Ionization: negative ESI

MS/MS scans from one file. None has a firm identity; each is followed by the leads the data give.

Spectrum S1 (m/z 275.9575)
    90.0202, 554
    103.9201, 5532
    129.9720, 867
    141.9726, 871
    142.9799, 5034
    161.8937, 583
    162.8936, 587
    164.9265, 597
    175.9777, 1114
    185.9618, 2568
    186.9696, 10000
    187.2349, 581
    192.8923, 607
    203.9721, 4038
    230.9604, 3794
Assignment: Likely inorganic or metal-containing ion. Estimated probability 0.80.

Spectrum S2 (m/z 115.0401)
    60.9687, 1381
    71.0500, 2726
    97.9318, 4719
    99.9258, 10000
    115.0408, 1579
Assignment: Losses from the precursor: CO2 to 71.0500. C5H7O3-; most likely C5H8O3 as [M-H]-. No structure assigned.

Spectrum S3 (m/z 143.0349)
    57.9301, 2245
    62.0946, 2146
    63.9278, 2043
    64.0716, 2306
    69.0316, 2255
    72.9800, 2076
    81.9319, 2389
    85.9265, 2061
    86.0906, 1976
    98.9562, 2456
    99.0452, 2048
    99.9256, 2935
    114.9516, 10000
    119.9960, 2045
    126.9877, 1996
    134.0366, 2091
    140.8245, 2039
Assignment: Losses from the precursor: CO2 to 99.0452. C6H7O4-; most likely C6H8O4 as [M-H]-. No structure assigned. Some main peaks are unassigned, so the spectrum may be mixed.
